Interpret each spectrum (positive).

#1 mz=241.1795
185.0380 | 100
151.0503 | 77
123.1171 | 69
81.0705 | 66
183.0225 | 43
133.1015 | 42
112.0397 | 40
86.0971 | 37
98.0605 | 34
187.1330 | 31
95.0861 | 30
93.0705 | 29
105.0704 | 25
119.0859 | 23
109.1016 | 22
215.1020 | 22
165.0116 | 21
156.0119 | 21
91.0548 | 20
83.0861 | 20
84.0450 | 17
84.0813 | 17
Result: Fragments with one fitting formula: 123.1171 C9H15+, 109.1016 C8H13+, 95.0861 C7H11+, 93.0705 C7H9+, 81.0705 C6H9+. No formula scored well. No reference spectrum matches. Elutes at 9.2 min.

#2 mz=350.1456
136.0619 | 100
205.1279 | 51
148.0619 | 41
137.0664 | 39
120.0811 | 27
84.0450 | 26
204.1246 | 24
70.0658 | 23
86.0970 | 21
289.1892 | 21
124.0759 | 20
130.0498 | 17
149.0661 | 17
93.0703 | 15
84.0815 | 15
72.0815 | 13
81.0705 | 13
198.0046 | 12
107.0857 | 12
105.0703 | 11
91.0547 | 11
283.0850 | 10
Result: Main product ions: 148.0619 C6H6N5+, 136.0619 C5H6N5+, 120.0811 C8H10N+. Likely formula C15H19N5O5 ([M+H]+, ion C15H20N5O5+). Elutes at 9.3 min.
Possible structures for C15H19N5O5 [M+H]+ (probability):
0.16 CC(C)=CCNc1ncnc2c1ncn2C1OC(C(=O)O)C(O)C1O (in silico)
0.84 none of these

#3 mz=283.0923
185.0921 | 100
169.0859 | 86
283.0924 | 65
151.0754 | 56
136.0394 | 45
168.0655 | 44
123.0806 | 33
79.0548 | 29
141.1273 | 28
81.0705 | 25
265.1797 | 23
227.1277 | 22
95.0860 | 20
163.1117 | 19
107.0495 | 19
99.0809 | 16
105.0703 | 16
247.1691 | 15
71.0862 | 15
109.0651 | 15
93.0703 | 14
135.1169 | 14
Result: Assigned ions: 185.0921 C8H13N2O3+, 169.0859 C9H13O3+. Ion formula probably C12H15N2O6+. Elutes at 9.3 min.
Possible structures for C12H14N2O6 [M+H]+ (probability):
0.33 Dinoseb acetate, CCC(C)c1cc([N+](=O)[O-])cc([N+](=O)[O-])c1OC(C)=O
0.67 none of these

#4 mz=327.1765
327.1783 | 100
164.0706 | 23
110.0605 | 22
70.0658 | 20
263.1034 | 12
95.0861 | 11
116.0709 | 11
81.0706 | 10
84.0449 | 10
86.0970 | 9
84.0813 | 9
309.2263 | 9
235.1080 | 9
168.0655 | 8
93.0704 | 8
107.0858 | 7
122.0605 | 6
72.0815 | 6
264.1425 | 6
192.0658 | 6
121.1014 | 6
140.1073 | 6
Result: Fragments with one fitting formula: 116.0709 C5H10NO2+, 110.0605 C6H8NO+, 95.0861 C7H11+, 86.0970 C5H12N+, 84.0449 C4H6NO+. Possible markers: 86.0970 (leucine or isoleucine immonium), 84.0449 (glutamate or glutamine fragment). No formula scored well. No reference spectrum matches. Elutes at 9.0 min.

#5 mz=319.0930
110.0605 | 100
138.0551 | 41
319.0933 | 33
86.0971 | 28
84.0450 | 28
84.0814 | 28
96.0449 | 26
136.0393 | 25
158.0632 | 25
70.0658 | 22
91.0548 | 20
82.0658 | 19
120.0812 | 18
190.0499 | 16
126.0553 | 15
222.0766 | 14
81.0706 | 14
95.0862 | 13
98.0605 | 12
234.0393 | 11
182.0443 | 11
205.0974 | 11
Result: Neutral losses: C5H7NO3 to 190.0499. Fragments with one fitting formula: 138.0551 C7H8NO2+, 110.0605 C6H8NO+, 86.0971 C5H12N+, 84.0814 C5H10N+, 84.0450 C4H6NO+. Possible markers: 86.0971 (leucine or isoleucine immonium), 84.0814 (lysine or pipecolate immonium), 84.0450 (glutamate or glutamine fragment). Tentative formulas, best first: C15H15N2O6+ (83% of fragment height). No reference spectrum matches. Elutes at 9.0 min.

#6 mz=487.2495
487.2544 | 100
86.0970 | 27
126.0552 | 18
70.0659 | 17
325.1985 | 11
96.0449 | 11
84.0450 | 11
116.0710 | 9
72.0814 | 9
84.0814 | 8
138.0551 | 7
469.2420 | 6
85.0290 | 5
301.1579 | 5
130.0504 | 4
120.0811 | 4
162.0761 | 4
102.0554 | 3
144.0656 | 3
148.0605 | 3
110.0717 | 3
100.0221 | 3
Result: Neutral losses: C6H10O5 to 325.1985. Fragments with one fitting formula: 126.0552 C6H8NO2+, 116.0710 C5H10NO2+, 96.0449 C5H6NO+, 86.0970 C5H12N+, 84.0450 C4H6NO+. Possible markers: 86.0970 (leucine or isoleucine immonium), 84.0450 (glutamate or glutamine fragment). No formula scored well. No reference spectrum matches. Elutes at 9.1 min.

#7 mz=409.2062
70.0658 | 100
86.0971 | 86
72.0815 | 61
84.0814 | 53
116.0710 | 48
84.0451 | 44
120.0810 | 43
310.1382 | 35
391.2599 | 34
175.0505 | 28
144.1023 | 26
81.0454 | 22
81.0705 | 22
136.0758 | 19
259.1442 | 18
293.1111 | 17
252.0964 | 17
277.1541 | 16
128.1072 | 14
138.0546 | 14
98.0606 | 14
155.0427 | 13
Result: Fragments with one fitting formula: 120.0810 C8H10N+, 116.0710 C5H10NO2+, 86.0971 C5H12N+, 84.0814 C5H10N+, 84.0451 C4H6NO+. Possible markers: 120.0810 (phenylalanine immonium), 86.0971 (leucine or isoleucine immonium), 84.0814 (lysine or pipecolate immonium). No formula scored well. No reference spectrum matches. Elutes at 8.9 min.

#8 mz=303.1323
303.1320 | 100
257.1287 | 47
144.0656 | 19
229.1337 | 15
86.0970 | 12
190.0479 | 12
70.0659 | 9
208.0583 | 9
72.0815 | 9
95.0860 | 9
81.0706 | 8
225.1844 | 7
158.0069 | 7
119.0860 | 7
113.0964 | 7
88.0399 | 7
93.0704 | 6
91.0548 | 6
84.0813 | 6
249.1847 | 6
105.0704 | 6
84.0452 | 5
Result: Fragments with one fitting formula: 144.0656 C6H10NO3+, 95.0860 C7H11+, 86.0970 C5H12N+, 81.0706 C6H9+, 72.0815 C4H10N+. Possible markers: 86.0970 (leucine or isoleucine immonium). No formula scored well. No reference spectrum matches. Elutes at 9.0 min.

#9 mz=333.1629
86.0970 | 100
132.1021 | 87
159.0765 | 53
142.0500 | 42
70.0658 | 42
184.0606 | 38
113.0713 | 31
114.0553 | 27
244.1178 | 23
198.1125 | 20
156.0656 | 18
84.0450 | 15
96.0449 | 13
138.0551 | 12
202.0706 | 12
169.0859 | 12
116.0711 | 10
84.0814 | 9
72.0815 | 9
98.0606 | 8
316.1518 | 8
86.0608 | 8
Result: Fragments with one fitting formula: 132.1021 C6H14NO2+, 114.0553 C5H8NO2+, 113.0713 C5H9N2O+, 86.0970 C5H12N+, 84.0450 C4H6NO+. Possible markers: 86.0970 (leucine or isoleucine immonium). No formula scored well. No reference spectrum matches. Elutes at 8.8 min.

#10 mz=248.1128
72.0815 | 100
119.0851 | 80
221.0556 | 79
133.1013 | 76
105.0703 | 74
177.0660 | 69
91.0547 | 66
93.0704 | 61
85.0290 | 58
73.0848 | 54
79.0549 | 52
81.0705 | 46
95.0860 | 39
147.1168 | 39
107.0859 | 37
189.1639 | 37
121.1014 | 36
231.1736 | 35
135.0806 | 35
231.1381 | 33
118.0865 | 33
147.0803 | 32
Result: Neutral losses: C6H8O6 to 72.0815. Main product ions: 119.0851 C9H11+, 105.0703 C8H9+, 72.0815 C4H10N+. Ion formula probably C10H18NO6+. Elutes at 8.9 min.

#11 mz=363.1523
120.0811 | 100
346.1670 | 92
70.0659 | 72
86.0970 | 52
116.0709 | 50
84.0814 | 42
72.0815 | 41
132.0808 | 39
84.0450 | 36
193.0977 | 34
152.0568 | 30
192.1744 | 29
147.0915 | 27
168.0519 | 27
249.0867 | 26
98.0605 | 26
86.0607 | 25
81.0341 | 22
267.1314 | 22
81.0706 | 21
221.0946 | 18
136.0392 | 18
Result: Fragments with one fitting formula: 132.0808 C9H10N+, 120.0811 C8H10N+, 116.0709 C5H10NO2+, 86.0970 C5H12N+, 84.0814 C5H10N+. Possible markers: 120.0811 (phenylalanine immonium), 86.0970 (leucine or isoleucine immonium), 84.0814 (lysine or pipecolate immonium). No formula scored well. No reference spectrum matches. Elutes at 8.9 min.

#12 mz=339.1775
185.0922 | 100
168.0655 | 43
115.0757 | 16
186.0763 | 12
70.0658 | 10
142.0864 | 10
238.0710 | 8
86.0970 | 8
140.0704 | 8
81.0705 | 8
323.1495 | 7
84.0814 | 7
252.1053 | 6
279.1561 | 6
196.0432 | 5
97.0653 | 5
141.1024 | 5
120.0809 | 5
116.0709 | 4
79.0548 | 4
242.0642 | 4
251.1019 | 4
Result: Fragments with one fitting formula: 142.0864 C7H12NO2+, 140.0704 C7H10NO2+, 115.0757 C6H11O2+, 86.0970 C5H12N+, 81.0705 C6H9+. Tentative formulas, best first: C14H23N6O4+ (79% of fragment height). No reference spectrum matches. Elutes at 8.9 min.

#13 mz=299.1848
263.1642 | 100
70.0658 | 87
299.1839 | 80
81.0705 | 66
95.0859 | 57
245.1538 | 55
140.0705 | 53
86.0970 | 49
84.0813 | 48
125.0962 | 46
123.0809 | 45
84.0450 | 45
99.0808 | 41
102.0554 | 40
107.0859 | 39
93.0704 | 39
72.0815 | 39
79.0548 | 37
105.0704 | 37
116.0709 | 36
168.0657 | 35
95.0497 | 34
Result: Neutral losses: 2 H2O to 263.1642, 3 H2O to 245.1538. Fragments with one fitting formula: 125.0962 C8H13O+, 95.0859 C7H11+, 86.0970 C5H12N+, 84.0813 C5H10N+, 81.0705 C6H9+. Possible markers: 86.0970 (leucine or isoleucine immonium), 84.0813 (lysine or pipecolate immonium). No formula scored well. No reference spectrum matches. Elutes at 8.9 min.

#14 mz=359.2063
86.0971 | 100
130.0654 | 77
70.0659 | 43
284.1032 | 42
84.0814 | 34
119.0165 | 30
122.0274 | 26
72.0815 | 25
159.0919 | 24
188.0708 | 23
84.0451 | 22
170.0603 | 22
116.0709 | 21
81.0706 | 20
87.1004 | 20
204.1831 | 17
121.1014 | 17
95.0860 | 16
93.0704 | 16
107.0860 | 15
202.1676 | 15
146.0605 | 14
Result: Fragments with one fitting formula: 159.0919 C10H11N2+, 130.0654 C9H8N+, 116.0709 C5H10NO2+, 86.0971 C5H12N+, 84.0814 C5H10N+. Possible markers: 159.0919 (tryptophan immonium), 130.0654 (indole methylene), 86.0971 (leucine or isoleucine immonium). No formula scored well. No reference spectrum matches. Elutes at 8.8 min.

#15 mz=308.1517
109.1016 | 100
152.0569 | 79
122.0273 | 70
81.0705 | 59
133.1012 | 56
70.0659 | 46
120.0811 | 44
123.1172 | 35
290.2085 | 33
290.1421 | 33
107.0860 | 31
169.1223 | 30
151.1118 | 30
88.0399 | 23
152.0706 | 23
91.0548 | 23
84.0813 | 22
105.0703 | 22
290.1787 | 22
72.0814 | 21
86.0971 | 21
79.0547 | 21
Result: Neutral losses: H2O to 290.1421. Fragments with one fitting formula: 133.1012 C10H13+, 123.1172 C9H15+, 120.0811 C8H10N+, 109.1016 C8H13+, 81.0705 C6H9+. Possible markers: 120.0811 (phenylalanine immonium). No formula scored well. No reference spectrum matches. Elutes at 8.9 min.

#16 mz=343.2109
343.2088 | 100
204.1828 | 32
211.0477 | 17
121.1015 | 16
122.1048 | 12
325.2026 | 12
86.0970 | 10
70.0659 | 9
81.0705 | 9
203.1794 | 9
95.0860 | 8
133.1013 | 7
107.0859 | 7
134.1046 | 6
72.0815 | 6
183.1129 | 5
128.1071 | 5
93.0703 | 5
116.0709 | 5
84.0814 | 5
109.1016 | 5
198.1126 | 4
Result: Fragments with one fitting formula: 133.1013 C10H13+, 121.1015 C9H13+, 95.0860 C7H11+, 86.0970 C5H12N+, 81.0705 C6H9+. Possible markers: 86.0970 (leucine or isoleucine immonium). No formula scored well. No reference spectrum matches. Elutes at 9.1 min.

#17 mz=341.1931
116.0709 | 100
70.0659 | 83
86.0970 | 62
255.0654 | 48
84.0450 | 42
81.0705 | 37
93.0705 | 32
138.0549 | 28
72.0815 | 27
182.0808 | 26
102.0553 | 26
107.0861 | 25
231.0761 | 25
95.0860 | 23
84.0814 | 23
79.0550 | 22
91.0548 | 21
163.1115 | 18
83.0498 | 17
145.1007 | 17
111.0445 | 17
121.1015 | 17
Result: Fragments with one fitting formula: 116.0709 C5H10NO2+, 93.0705 C7H9+, 86.0970 C5H12N+, 84.0450 C4H6NO+, 81.0705 C6H9+. Possible markers: 86.0970 (leucine or isoleucine immonium), 84.0450 (glutamate or glutamine fragment). No formula scored well. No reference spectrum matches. Elutes at 9.3 min.

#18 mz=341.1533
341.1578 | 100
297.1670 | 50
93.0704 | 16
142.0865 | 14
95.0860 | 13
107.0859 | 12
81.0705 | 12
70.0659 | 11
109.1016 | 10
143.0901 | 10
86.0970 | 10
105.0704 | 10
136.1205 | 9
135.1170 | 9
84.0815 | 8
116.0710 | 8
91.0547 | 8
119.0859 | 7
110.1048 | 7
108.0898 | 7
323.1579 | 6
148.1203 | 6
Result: Fragments with one fitting formula: 142.0865 C7H12NO2+, 107.0859 C8H11+, 95.0860 C7H11+, 93.0704 C7H9+, 81.0705 C6H9+. No formula scored well. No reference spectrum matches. Elutes at 9.1 min.

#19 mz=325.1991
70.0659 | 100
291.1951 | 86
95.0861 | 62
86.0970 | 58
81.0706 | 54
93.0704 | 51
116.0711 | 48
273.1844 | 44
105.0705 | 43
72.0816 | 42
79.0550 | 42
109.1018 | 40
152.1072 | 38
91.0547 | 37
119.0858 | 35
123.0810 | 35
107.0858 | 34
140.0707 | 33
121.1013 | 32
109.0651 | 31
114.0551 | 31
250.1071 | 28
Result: Fragments with one fitting formula: 116.0711 C5H10NO2+, 95.0861 C7H11+, 93.0704 C7H9+, 86.0970 C5H12N+, 81.0706 C6H9+. Possible markers: 86.0970 (leucine or isoleucine immonium). No formula scored well. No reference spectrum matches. Elutes at 9.3 min.

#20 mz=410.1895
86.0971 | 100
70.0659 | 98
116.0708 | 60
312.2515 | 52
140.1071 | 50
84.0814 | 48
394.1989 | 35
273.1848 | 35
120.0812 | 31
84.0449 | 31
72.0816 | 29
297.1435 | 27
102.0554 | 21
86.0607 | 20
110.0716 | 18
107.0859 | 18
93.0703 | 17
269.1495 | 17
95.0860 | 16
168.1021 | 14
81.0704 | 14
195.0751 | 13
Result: Fragments with one fitting formula: 140.1071 C8H14NO+, 120.0812 C8H10N+, 116.0708 C5H10NO2+, 86.0971 C5H12N+, 84.0814 C5H10N+. Possible markers: 120.0812 (phenylalanine immonium), 86.0971 (leucine or isoleucine immonium), 84.0814 (lysine or pipecolate immonium). No formula scored well. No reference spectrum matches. Elutes at 8.9 min.

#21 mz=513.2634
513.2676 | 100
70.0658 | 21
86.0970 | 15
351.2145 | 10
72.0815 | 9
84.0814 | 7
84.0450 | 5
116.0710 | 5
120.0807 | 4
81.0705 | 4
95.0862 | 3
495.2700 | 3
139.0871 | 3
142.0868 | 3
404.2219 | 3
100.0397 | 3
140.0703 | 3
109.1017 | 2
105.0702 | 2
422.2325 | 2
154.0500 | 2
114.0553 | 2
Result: Fragments with one fitting formula: 116.0710 C5H10NO2+, 86.0970 C5H12N+, 84.0814 C5H10N+, 84.0450 C4H6NO+, 72.0815 C4H10N+. Possible markers: 86.0970 (leucine or isoleucine immonium), 84.0814 (lysine or pipecolate immonium), 84.0450 (glutamate or glutamine fragment). No formula scored well. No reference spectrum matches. Elutes at 9.2 min.

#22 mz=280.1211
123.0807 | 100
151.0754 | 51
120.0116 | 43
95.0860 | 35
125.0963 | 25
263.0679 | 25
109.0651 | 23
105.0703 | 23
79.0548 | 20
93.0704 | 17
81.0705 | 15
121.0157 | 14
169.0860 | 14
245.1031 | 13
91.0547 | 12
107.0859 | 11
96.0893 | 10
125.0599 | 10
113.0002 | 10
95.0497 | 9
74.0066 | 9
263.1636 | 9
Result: Tentative formulas, best first: C11H22NO5S+ (84% of fragment height). Top candidate: [M+H]+ of C11H21NO5S. Under C11H22NO5S+: peaks explained: 151.0754 C9H11O2+, 123.0807 C8H11O+, 120.0116 C3H6NO2S+. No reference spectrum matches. Elutes at 9.1 min.

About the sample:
Organism: Streptomyces clavuligerus
Strain: ATCC 27064
Study: Streptomyces clavuligerus Lab
Keywords: Specialized metabolites
Accession: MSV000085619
